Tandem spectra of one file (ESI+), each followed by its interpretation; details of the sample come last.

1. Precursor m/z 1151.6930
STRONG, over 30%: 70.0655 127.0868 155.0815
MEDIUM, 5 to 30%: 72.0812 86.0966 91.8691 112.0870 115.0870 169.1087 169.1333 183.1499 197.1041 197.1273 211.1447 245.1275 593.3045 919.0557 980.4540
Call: Small ions: 169.1087 C7H13N4O+, 155.0815 C7H11N2O2+, 127.0868 C6H11N2O+, 115.0870 C5H11N2O+, 112.0870 C5H10N3+, 86.0966 C5H12N+, 72.0812 C4H10N+, 70.0655 C4H8N+. RT 3.8 min.

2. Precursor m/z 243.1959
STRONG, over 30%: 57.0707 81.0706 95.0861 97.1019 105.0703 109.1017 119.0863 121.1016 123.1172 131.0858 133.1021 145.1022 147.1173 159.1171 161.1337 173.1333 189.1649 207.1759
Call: Likely formula C14H26O3 ([M+H]+, ion C14H27O3+). (p = 0.82). RT 5.4 min.
Peak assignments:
57.0707 C4H9+
81.0706 C6H9+
95.0861 C7H11+
97.1019 C7H13+
105.0703 C8H9+
109.1017 C8H13+
119.0863 C9H11+
121.1016 C9H13+
123.1172 C9H15+
131.0858 C10H11+
133.1021 C10H13+
145.1022 C11H13+ loss of C3H14O3
147.1173 C11H15+ loss of C3H12O3
159.1171 C12H15+ loss of C2H12O3
161.1337 C12H17+ loss of C2H10O3
173.1333 C13H17+ loss of CH10O3
189.1649 C14H21+ loss of 3 H2O

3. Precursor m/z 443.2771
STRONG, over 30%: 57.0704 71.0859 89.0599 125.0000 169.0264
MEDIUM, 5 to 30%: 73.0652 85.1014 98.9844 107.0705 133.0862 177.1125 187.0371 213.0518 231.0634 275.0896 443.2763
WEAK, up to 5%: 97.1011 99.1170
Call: [M+H]+ of C20H43O8P; a weak lead is CCCCCCCCCCCCOCCOCCOCCOCCOP(=O)(O)O or something close to it. Class: Organic phosphoric acids and derivatives. (p = 0.51). RT 6.1 min.
Possible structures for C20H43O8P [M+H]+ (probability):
CCCCCCCCCCCCOCCOCCOCCOCCOP(=O)(O)O (0.51)
something else (0.49)
Peak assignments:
57.0704 C4H9+
71.0859 C5H11+
73.0652 C4H9O+
85.1014 C6H13+
89.0599 C4H9O2+
97.1011 C7H13+
98.9844 H4O4P+
99.1170 C7H15+
107.0705 C4H11O3+
125.0000 C2H6O4P+
133.0862 C6H13O3+
169.0264 C4H10O5P+
177.1125 C8H17O4+
187.0371 C4H12O6P+
213.0518 C6H14O6P+
231.0634 C6H16O7P+
275.0896 C8H20O8P+
443.2763 C20H44O8P+ precursor

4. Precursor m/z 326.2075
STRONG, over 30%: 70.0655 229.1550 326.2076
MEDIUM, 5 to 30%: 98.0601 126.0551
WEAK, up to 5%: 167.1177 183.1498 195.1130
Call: [M+H]+ of C16H27N3O4; a weak lead is Pro-Pro-Ile, CCC(C)C(NC(=O)C1CCCN1C(=O)C1CCCN1)C(=O)O or something close to it. Class: Polypeptides. (p = 0.52). RT 4.0 min.
Possible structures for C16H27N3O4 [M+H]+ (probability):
Pro-Pro-Ile, CCC(C)C(NC(=O)C1CCCN1C(=O)C1CCCN1)C(=O)O (0.05)
Pro-Pro-Leu, CC(C)CC(NC(=O)C1CCCN1C(=O)C1CCCN1)C(=O)O (0.05)
something else (0.90)
Peak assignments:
70.0655 C4H8N+
98.0601 C5H8NO+
126.0551 C6H8NO2+
195.1130 C10H15N2O2+
229.1550 C11H21N2O3+ loss of C5H7NO
326.2076 C16H28N3O4+ precursor

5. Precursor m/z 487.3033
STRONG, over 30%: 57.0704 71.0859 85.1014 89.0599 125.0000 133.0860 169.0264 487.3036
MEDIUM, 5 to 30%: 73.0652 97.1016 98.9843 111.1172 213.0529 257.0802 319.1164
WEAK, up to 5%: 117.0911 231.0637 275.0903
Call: [M+H]+ of C22H47O9P; a weak lead is CCCCCCCCCCCCOCCOCCOCCOCCOCCOP(=O)(O)O or something close to it. Class: Organic phosphoric acids and derivatives. (p = 0.52). RT 6.2 min.
Possible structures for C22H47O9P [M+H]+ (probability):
CCCCCCCCCCCCOCCOCCOCCOCCOCCOP(=O)(O)O (0.38)
something else (0.62)
Peak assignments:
57.0704 C4H9+
71.0859 C5H11+
73.0652 C4H9O+
85.1014 C6H13+
89.0599 C4H9O2+
97.1016 C7H13+
98.9843 H4O4P+
111.1172 C8H15+
117.0911 C6H13O2+
125.0000 C2H6O4P+
133.0860 C6H13O3+
169.0264 C4H10O5P+
213.0529 C6H14O6P+
231.0637 C6H16O7P+
275.0903 C8H20O8P+
319.1164 C10H24O9P+
487.3036 C22H48O9P+ precursor

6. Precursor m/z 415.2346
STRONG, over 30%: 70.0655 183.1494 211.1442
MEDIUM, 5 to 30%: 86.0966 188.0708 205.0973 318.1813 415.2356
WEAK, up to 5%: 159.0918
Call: [M+H]+ of C22H30N4O4; a weak lead is CCC(C)C(NC(=O)C1CCCN1)C(=O)NC(Cc1c[nH]c2ccccc12)C(=O)O or something close to it. (p = 0.53). RT 4.6 min.
Possible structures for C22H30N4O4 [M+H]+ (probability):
CC(C)CC(NC(=O)C1CCCN1)C(=O)NC(Cc1c[nH]c2ccccc12)C(=O)O (0.23)
CCC(C)C(NC(=O)C1CCCN1)C(=O)NC(Cc1c[nH]c2ccccc12)C(=O)O (0.10)
something else (0.67)
Peak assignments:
70.0655 C4H8N+
86.0966 C5H12N+
183.1494 C10H19N2O+
188.0708 C11H10NO2+
205.0973 C11H13N2O2+
211.1442 C11H19N2O2+
318.1813 C17H24N3O3+ loss of C5H7NO
415.2356 C22H31N4O4+ precursor

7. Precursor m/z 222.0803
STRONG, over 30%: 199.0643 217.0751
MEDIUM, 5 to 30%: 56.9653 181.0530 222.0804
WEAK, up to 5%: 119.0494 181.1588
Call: Likely calcium adduct ion: CaC10H16NO2+. (p = 0.53). RT 5.0 min.

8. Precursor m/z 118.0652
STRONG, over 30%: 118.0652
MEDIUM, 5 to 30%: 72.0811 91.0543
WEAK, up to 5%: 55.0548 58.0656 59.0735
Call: Composition C8H8N+; not identified further. RT 3.0 min.

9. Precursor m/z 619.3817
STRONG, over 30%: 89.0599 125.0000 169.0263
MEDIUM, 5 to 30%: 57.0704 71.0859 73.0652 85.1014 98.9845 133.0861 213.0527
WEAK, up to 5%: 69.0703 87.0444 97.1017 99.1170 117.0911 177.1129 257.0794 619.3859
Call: Composition C28H60O12P+; not identified further. Class: Organic phosphoric acids and derivatives. A better scan would help confirm this. (p = 0.96). RT 6.3 min.
Peak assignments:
57.0704 C4H9+
71.0859 C5H11+
73.0652 C4H9O+
85.1014 C6H13+
89.0599 C4H9O2+
98.9845 H4O4P+
117.0911 C6H13O2+
125.0000 C2H6O4P+
133.0861 C6H13O3+
169.0263 C4H10O5P+
213.0527 C6H14O6P+
257.0794 C8H18O7P+
619.3859 C28H60O12P+ precursor

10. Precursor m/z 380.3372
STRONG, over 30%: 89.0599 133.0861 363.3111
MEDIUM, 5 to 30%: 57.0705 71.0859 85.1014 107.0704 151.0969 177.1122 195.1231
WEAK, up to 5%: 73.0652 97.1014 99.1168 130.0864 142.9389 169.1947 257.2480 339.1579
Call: [M+NH4]+ of C20H42O5; probably 3,6,9,12-Tetraoxatetracosan-1-ol, CCCCCCCCCCCCOCCOCCOCCOCCO or a near isomer. Class: Organooxygen compounds. (p = 0.79). RT 6.5 min.
Possible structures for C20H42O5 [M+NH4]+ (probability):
3,6,9,12-Tetraoxatetracosan-1-ol, CCCCCCCCCCCCOCCOCCOCCOCCO (0.79)
2-[2-[2-[2-(5-methylundecoxy)ethoxy]ethoxy]ethoxy]ethanol, CCCCCCC(C)CCCCOCCOCCOCCOCCO (0.05)
something else (0.16)
Peak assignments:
57.0705 C4H9+
71.0859 C5H11+
85.1014 C6H13+
107.0704 C4H11O3+
151.0969 C6H15O4+
195.1231 C8H19O5+
363.3111 C20H43O5+ loss of NH3

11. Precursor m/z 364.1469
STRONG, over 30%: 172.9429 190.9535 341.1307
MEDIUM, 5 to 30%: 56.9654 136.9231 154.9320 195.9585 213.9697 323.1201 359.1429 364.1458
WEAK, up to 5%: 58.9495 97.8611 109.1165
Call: Reads as metal adduct ion. (p = 0.54). RT 5.7 min.

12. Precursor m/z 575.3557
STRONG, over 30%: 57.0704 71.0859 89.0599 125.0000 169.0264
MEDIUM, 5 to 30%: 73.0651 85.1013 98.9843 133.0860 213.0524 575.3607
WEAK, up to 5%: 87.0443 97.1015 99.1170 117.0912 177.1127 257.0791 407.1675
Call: Small ions: 133.0860 C6H13O3+, 89.0599 C4H9O2+, 85.1013 C6H13+, 73.0651 C4H9O+, 71.0859 C5H11+, 57.0704 C4H9+. Tentative formulas, best first: C31H52NaO8+ (score 0.31, explains 100%). RT 6.3 min.

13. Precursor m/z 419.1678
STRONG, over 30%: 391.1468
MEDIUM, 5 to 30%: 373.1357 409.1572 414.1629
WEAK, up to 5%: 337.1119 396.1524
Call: Not annotated. RT 5.7 min.

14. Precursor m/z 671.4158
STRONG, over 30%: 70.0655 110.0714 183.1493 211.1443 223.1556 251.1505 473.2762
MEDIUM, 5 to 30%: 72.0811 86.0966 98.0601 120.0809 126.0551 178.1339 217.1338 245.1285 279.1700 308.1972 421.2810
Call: Small ions: 126.0551 C6H8NO2+, 120.0809 C8H10N+, 110.0714 C5H8N3+, 98.0601 C5H8NO+, 86.0966 C5H12N+, 72.0811 C4H10N+, 70.0655 C4H8N+. RT 3.8 min.

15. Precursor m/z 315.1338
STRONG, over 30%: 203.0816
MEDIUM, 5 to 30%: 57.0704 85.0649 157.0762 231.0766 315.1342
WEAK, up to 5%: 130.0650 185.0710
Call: Likely formula C17H18N2O4 ([M+H]+, ion C17H19N2O4+). (p = 0.71). RT 4.1 min.
Peak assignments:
57.0704 C4H9+
85.0649 C5H9O+
157.0762 C10H9N2+
185.0710 C11H9N2O+
203.0816 C11H11N2O2+
231.0766 C12H11N2O3+ loss of C5H8O
315.1342 C17H19N2O4+ precursor

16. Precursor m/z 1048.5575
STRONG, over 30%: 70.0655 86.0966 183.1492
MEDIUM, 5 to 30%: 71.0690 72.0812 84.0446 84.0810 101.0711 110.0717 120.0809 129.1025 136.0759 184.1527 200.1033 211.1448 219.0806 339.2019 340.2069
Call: Ion formula probably C49H79N10O13S+. The selected precursor is its M+1 isotope peak. (p = 0.81). RT 4.3 min.

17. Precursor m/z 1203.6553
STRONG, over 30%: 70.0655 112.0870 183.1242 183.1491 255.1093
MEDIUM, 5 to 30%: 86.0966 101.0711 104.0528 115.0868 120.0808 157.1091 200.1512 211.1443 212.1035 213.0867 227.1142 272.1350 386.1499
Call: Small ions: 157.1091 C6H13N4O+, 120.0808 C8H10N+, 115.0868 C5H11N2O+, 112.0870 C5H10N3+, 101.0711 C4H9N2O+, 86.0966 C5H12N+, 70.0655 C4H8N+. RT 3.9 min.

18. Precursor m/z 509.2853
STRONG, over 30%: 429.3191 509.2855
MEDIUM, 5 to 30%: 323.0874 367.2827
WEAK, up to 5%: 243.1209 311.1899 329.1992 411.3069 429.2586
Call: [M+Na]+ of C22H47O9P; a weak lead is CCCCCCCCCCCCOCCOCCOCCOCCOCCOP(=O)(O)O or something close to it. (p = 0.59). RT 6.2 min.
Possible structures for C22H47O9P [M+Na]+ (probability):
CCCCCCCCCCCCOCCOCCOCCOCCOCCOP(=O)(O)O (0.59)
something else (0.41)
Peak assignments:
323.0874 C10H21NaO8P+
367.2827 C20H40NaO4+
429.3191 C22H46NaO6+ loss of HPO3
509.2855 C22H47NaO9P+ precursor

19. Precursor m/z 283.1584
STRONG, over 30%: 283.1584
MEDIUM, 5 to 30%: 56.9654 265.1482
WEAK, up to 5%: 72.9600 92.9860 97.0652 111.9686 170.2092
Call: Neutral losses: H2O to 265.1482. Small ions: 97.0652 C6H9O+. RT 5.9 min.

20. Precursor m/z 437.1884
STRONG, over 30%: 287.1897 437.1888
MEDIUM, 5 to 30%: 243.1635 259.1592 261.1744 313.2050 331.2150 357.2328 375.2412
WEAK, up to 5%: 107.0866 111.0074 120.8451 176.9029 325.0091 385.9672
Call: Neutral losses: SO3 to 357.2328. Small ions: 111.0074 C5H3O3+. RT 6.4 min.

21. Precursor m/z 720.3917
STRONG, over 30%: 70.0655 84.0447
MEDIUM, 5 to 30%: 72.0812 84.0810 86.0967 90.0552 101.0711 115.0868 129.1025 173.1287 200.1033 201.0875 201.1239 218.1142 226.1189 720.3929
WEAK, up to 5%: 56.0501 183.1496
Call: Likely formula C32H55N7O10 ([M+Na]+, ion C32H55N7NaO10+). A better scan would help confirm this. (p = 0.89). RT 3.1 min.
Peak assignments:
56.0501 C3H6N+
70.0655 C4H8N+
72.0812 C4H10N+
84.0447 C4H6NO+
84.0810 C5H10N+
86.0967 C5H12N+
90.0552 C3H8NO2+
101.0711 C4H9N2O+
115.0868 C5H11N2O+
129.1025 C6H13N2O+
173.1287 C8H17N2O2+
183.1496 C10H19N2O+
200.1033 C8H14N3O3+
201.0875 C8H13N2O4+
201.1239 C9H17N2O3+
226.1189 C10H16N3O3+
720.3929 C32H55N7NaO10+ precursor

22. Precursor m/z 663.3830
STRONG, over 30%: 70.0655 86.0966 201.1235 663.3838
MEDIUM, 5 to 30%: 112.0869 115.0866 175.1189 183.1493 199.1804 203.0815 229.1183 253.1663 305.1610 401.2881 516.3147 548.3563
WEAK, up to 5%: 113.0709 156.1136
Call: Likely formula C31H50N8O8 ([M+H]+, ion C31H51N8O8+). A better scan would help confirm this. (p = 0.83). RT 3.5 min.
Peak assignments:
70.0655 C4H8N+
86.0966 C5H12N+
112.0869 C5H10N3+
113.0709 C5H9N2O+
115.0866 C5H11N2O+
156.1136 C7H14N3O+
175.1189 C6H15N4O2+
183.1493 C10H19N2O+
199.1804 C11H23N2O+
201.1235 C9H17N2O3+
203.0815 C11H11N2O2+
229.1183 C10H17N2O4+
253.1663 C12H21N4O2+
401.2881 C18H37N6O4+
516.3147 C22H42N7O7+
548.3563 C27H46N7O5+
663.3838 C31H51N8O8+ precursor

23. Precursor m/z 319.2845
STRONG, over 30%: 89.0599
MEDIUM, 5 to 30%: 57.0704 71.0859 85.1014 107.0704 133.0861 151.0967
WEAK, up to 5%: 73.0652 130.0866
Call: Likely formula C18H38O4 ([M+H]+, ion C18H39O4+). Class: Organooxygen compounds. (p = 0.99). RT 6.4 min.
Possible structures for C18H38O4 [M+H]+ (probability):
Triethylene Glycol Monododecyl Ether, CCCCCCCCCCCCOCCOCCOCCO (0.30)
something else (0.70)
Peak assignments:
57.0704 C4H9+
71.0859 C5H11+
85.1014 C6H13+
107.0704 C4H11O3+
151.0967 C6H15O4+

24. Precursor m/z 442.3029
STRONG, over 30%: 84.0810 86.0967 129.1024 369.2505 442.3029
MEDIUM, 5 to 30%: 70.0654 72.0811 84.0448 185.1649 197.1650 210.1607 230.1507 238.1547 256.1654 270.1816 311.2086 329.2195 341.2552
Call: Small ions: 129.1024 C6H13N2O+, 86.0967 C5H12N+, 84.0810 C5H10N+, 84.0448 C4H6NO+, 72.0811 C4H10N+, 70.0654 C4H8N+. Tentative formulas, best first: C21H40N5O5+ (score 0.43, explains 100%). RT 2.2 min.

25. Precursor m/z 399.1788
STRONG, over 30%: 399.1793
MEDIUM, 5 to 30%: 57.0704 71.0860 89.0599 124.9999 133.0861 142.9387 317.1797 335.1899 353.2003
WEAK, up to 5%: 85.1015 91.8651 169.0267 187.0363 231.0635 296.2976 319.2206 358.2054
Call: Small ions: 133.0861 C6H13O3+, 89.0599 C4H9O2+, 85.1015 C6H13+, 71.0860 C5H11+, 57.0704 C4H9+. RT 6.3 min.

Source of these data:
MS platform: Q Exactive
Run type: medium control
Data set: Cheese culture extracts 20190516
